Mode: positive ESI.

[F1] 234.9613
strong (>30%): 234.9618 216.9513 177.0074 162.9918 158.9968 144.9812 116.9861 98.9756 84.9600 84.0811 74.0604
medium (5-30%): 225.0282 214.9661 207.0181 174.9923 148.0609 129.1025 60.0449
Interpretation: Likely inorganic or metal-containing ion. This scan alone may not settle the call. tR 14 s.

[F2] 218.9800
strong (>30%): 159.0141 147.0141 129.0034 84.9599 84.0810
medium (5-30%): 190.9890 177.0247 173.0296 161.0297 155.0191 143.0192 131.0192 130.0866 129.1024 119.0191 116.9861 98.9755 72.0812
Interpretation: Likely inorganic or metal-containing ion. This scan alone may not settle the call. tR 14 s.

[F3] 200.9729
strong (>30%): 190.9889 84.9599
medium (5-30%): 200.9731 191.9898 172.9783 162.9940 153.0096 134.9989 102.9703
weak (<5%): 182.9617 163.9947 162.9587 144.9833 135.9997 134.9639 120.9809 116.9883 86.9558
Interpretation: Likely calcium adduct ion: CaC8H3NO3+. tR 12 s.

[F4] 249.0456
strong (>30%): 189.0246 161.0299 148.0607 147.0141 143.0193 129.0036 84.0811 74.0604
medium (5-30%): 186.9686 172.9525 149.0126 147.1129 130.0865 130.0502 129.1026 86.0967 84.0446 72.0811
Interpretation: Precursor loses C2H4O2 to 189.0246. tR 19 s.

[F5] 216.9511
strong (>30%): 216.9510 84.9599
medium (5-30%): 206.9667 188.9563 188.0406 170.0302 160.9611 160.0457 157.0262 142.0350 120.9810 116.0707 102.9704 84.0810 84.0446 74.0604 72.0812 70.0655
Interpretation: Likely inorganic or metal-containing ion. This scan alone may not settle the call. tR 15 s.

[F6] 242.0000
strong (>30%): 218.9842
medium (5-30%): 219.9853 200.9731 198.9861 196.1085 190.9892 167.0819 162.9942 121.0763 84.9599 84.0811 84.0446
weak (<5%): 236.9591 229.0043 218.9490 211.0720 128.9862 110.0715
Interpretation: Likely inorganic or metal-containing ion. This scan alone may not settle the call. tR 14 s.

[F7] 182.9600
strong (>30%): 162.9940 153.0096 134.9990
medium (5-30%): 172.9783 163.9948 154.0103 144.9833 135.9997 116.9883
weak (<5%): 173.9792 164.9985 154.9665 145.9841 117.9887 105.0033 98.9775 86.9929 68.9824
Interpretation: Likely calcium adduct ion: CaC6H2NO2Na+. tR 13 s.

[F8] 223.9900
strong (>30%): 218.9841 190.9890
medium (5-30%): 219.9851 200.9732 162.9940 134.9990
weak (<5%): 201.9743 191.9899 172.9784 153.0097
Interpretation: Likely metal adduct ion. tR 13 s.

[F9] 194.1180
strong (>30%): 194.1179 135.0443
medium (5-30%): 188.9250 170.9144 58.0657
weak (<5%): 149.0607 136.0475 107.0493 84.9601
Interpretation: Tentatively (4-carboxyphenyl)methyl-trimethylazanium, C[N+](C)(C)Cc1ccc(C(=O)O)cc1 or a related isomer (C11H16NO2, [M]+). tR 3 s.
Chance of each structure for C11H16NO2 [M]+: (4-carboxyphenyl)methyl-trimethylazanium, C[N+](C)(C)Cc1ccc(C(=O)O)cc1 (0.39); (3-carboxyphenyl)methyl-trimethylazanium, C[N+](C)(C)Cc1cccc(C(=O)O)c1 (0.03); other (0.58)
Peak formulas, by exact mass: 58.0657 = C3H8N+; 107.0493 = C7H7O+ (loss of C4H9NO); 135.0443 = C8H7O2+ (loss of C3H9N); 194.1179 = C11H16NO2+ precursor

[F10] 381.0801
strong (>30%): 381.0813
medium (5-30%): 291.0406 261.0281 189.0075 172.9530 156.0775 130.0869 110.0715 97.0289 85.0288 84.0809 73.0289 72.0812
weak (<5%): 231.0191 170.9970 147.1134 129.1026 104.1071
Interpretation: Low-mass fragments fit 147.1134 C6H15N2O2+, 130.0869 C6H12NO2+, 129.1026 C6H13N2O+, 110.0715 C5H8N3+, 104.1071 C5H14NO+, 97.0289 C5H5O2+, 85.0288 C4H5O2+, 84.0809 C5H10N+, 73.0289 C3H5O2+, 72.0812 C4H10N+. tR 17 s.

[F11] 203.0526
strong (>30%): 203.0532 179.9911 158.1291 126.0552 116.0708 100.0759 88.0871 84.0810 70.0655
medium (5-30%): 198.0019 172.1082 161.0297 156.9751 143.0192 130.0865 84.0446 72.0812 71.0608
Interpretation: Low-mass fragments fit 126.0552 C6H8NO2+, 84.0446 C4H6NO+, 71.0608 C3H7N2+. tR 18 s.

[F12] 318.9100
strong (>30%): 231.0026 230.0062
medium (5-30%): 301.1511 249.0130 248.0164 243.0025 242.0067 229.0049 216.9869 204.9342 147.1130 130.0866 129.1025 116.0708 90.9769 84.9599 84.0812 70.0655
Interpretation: Likely inorganic or metal-containing ion. This scan alone may not settle the call. tR 13 s.

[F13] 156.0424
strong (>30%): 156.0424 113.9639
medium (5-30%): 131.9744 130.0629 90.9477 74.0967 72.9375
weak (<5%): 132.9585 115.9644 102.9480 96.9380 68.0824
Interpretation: Likely inorganic or metal-containing ion. This scan alone may not settle the call. tR 8 s.

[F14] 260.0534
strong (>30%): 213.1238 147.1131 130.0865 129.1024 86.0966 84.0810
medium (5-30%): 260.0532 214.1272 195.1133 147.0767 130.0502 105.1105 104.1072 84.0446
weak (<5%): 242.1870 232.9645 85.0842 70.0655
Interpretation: Ion formula probably C6H15NO8P+. The call may need more than this one scan. tR 17 s.
Chance of each structure for C6H14NO8P [M+H]+: glycero-3-phosphoserine, NC(COP(=O)(O)OCC(O)CO)C(=O)O (0.52); NC(COP(=O)(O)OC(CO)CO)C(=O)O (0.03); other (0.45)
Peak formulas, by exact mass: 84.0446 = C4H6NO+; 84.0810 = C5H10N+; 86.0966 = C5H12N+; 104.1072 = C5H14NO+; 130.0502 = C5H8NO3+; 130.0865 = C6H12NO2+; 260.0532 = C6H15NO8P+ precursor

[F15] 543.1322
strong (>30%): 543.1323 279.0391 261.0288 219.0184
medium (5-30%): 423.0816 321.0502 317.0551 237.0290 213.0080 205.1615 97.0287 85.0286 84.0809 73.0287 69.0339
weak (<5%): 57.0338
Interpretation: Low-mass fragments fit 97.0287 C5H5O2+, 85.0286 C4H5O2+, 84.0809 C5H10N+, 73.0287 C3H5O2+, 69.0339 C4H5O+, 57.0338 C3H5O+. tR 18 s.

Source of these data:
Organism or sample type: Mus musculus
Acquired on: Q Exactive
Run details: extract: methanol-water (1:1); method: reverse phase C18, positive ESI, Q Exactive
Dataset: ABX 3D Mouse Plates 1-16
Accession: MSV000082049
